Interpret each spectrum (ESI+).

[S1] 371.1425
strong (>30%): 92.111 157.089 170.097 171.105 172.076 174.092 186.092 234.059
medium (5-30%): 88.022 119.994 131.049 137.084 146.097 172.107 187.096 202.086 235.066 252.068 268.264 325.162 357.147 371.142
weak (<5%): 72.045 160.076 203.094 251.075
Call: By mass alone: 146.097 C10H12N+. No confident formula. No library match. RT 22.0 min.

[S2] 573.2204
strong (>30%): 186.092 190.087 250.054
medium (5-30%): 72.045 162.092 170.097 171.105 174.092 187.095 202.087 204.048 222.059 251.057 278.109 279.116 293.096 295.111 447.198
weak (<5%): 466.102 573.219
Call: By mass alone: 72.045 C3H6NO+. No confident formula. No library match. RT 22.0 min.

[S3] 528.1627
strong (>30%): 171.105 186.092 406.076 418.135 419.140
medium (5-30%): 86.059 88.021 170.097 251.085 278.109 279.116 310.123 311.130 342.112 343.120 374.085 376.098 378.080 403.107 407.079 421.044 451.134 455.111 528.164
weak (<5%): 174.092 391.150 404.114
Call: Formula candidates: C26H30N3O5S2+, score 0.09. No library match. RT 22.0 min.

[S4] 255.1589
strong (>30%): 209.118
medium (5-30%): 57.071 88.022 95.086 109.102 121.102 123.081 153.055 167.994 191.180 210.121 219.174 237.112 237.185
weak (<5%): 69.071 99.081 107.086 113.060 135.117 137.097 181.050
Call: Best ion formula, uncertain: C14H23O4+. This spectrum alone may not be enough to confirm it. Confidence 0.54. RT 22.0 min.
Annotated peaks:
  209.118 = C12H17O3+ (loss of C2H6O)
  153.055 = C8H9O3+ (loss of C6H14O)
  137.097 = C9H13O+ (loss of C5H10O3)
  135.117 = C10H15+ (loss of C4H8O4)
  123.081 = C8H11O+ (loss of C6H12O3)
  121.102 = C9H13+ (loss of C5H10O4)
  113.060 = C6H9O2+ (loss of C8H14O2)
  109.102 = C8H13+ (loss of C6H10O4)
  107.086 = C8H11+ (loss of C6H12O4)
  99.081 = C6H11O+ (loss of C8H12O3)
  95.086 = C7H11+ (loss of C7H12O4)
  69.071 = C5H9+ (loss of C9H14O4)
  57.071 = C4H9+ (loss of C10H14O4)

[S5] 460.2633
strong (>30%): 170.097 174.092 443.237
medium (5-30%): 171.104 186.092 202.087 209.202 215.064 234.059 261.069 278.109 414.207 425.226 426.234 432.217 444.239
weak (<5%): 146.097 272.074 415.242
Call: Best ion formula, uncertain: C25H38N3O3S+. Confidence 0.56. RT 22.0 min.
Annotated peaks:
  443.237 = C25H35N2O3S+ (loss of NH3)
  425.226 = C25H33N2O2S+ (loss of H2O + NH3)
  415.242 = C24H35N2O2S+ (loss of CH3NO)
  272.074 = C15H14NO2S+ (loss of C10H24N2O)
  234.059 = C12H12NO2S+
  215.064 = C12H11N2S+
  209.202 = C13H25N2+
  202.087 = C12H12NO2+
  186.092 = C12H12NO+
  146.097 = C10H12N+

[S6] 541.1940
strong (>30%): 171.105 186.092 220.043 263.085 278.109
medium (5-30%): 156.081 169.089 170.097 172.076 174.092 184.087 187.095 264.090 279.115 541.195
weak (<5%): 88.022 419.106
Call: Ion C27H33N4O4S2+, likely [M+H]+ of C27H32N4O4S2; structure open. Confidence 0.72. RT 22.0 min.
Annotated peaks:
  541.195 = C27H33N4O4S2+ (precursor)
  278.109 = C14H18N2O2S+•
  263.085 = C13H15N2O2S+
  220.043 = C11H10NO2S+
  186.092 = C12H12NO+
  184.087 = C11H10N3+
  172.076 = C11H10NO+
  156.081 = C11H10N+
  88.022 = C3H6NS+

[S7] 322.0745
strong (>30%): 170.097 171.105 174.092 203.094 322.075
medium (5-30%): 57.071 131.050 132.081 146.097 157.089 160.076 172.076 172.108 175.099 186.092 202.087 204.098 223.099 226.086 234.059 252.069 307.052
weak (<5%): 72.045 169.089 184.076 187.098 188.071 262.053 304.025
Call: Ion C15H16NO5S+, likely [M+H]+ of C15H15NO5S; structure open. Confidence 0.78. RT 22.0 min.
Annotated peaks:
  322.075 = C15H16NO5S+ (precursor)
  252.069 = C12H14NO3S+ (loss of C3H2O2)
  234.059 = C12H12NO2S+ (loss of C3H4O3)
  226.086 = C14H12NO2+ (loss of CH4O3S)
  203.094 = C12H13NO2+•
  202.087 = C12H12NO2+ (loss of C3H4O3S)
  188.071 = C11H10NO2+ (loss of C4H6O3S)
  186.092 = C12H12NO+ (loss of C3H4O4S)
  184.076 = C12H10NO+ (loss of C3H6O4S)
  172.076 = C11H10NO+ (loss of C4H6O4S)
  160.076 = C10H10NO+ (loss of C5H6O4S)
  146.097 = C10H12N+ (loss of C5H4O5S)
  132.081 = C9H10N+ (loss of C6H6O5S)
  131.050 = C9H7O+ (loss of C6H9NO4S)
  72.045 = C3H6NO+
  57.071 = C4H9+

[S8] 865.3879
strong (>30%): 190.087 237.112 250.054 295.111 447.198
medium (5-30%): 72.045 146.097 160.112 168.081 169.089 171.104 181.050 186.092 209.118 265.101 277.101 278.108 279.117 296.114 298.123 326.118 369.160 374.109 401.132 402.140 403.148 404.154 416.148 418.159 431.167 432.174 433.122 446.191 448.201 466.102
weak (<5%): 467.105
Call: By mass alone: 160.112 C11H14N+, 146.097 C10H12N+, 72.045 C3H6NO+. No confident formula. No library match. RT 22.1 min.

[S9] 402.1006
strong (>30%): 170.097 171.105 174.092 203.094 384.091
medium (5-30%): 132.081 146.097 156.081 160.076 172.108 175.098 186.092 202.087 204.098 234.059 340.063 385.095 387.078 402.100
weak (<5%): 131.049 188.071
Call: Best ion formula, uncertain: C20H20NO6S+. Confidence 0.75. RT 22.0 min.
Annotated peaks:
  402.100 = C20H20NO6S+ (precursor)
  384.091 = C20H18NO5S+ (loss of H2O)
  234.059 = C12H12NO2S+ (loss of C8H8O4)
  203.094 = C12H13NO2+•
  202.087 = C12H12NO2+
  188.071 = C11H10NO2+
  186.092 = C12H12NO+
  160.076 = C10H10NO+
  156.081 = C11H10N+
  146.097 = C10H12N+
  132.081 = C9H10N+
  131.049 = C9H7O+

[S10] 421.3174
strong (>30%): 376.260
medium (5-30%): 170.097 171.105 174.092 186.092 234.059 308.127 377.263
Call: Precursor loses C2H7N to 376.260. Formula candidates: C23H41N4O3+, score 0.32. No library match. RT 22.0 min.

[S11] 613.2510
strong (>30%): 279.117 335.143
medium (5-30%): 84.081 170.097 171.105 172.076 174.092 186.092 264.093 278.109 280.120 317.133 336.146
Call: By mass alone: 84.081 C5H10N+. No confident formula. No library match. RT 22.0 min.

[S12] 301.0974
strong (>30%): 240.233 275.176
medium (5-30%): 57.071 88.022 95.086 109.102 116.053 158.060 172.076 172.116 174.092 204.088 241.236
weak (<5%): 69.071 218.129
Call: By mass alone: 109.102 C8H13+, 95.086 C7H11+, 57.071 C4H9+. No confident formula. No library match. RT 22.0 min.

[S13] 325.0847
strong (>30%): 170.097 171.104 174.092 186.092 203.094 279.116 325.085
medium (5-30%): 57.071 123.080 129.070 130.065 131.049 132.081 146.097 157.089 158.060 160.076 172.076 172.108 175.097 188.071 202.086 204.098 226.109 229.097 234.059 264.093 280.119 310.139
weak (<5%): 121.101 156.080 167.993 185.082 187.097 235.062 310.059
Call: By mass alone: 146.097 C10H12N+, 132.081 C9H10N+, 130.065 C9H8N+, 129.070 C10H9+, 57.071 C4H9+. No confident formula. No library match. RT 22.0 min.

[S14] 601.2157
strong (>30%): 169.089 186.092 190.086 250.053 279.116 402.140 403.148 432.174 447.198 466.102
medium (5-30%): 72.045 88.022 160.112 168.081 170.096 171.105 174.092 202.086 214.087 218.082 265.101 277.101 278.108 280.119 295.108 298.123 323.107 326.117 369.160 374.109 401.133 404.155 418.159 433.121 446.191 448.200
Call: By mass alone: 160.112 C11H14N+, 72.045 C3H6NO+. No confident formula. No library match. RT 22.0 min.

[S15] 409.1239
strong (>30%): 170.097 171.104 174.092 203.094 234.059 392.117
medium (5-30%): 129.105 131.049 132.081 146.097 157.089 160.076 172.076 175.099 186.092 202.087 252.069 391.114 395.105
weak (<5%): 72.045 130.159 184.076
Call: Precursor loses H2O to 391.114. By mass alone: 146.097 C10H12N+, 132.081 C9H10N+. No confident formula. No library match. RT 22.0 min.

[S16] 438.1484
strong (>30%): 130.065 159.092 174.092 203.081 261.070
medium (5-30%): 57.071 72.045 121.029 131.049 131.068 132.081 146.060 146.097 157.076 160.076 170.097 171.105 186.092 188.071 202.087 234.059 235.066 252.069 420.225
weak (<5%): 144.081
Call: Tentatively CN(C)c1cccc2c(S(=O)(=O)NC(Cc3c[nH]c4ccccc34)C(=O)O)cccc12 (C23H23N3O4S, [M+H]+). Class: Naphthalenes. Confidence 0.59. RT 22.0 min.
Annotated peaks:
  261.070 = C13H13N2O2S+ (loss of C10H11NO2)
  234.059 = C12H12NO2S+
  202.087 = C12H12NO2+
  188.071 = C11H10NO2+
  186.092 = C12H12NO+
  160.076 = C10H10NO+
  159.092 = C10H11N2+
  157.076 = C10H9N2+
  146.097 = C10H12N+
  146.060 = C9H8NO+
  144.081 = C10H10N+
  132.081 = C9H10N+
  131.049 = C9H7O+
  130.065 = C9H8N+
  121.029 = C7H5O2+
  72.045 = C3H6NO+
  57.071 = C4H9+
Possible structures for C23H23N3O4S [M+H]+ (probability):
  CN(C)c1cccc2c(S(=O)(=O)NC(Cc3c[nH]c4ccccc34)C(=O)O)cccc12, p=0.59
  something else, p=0.41

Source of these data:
Source given for the study: environmental samples
Method: amino acid targeted analysis
Material: fracking fluid
Data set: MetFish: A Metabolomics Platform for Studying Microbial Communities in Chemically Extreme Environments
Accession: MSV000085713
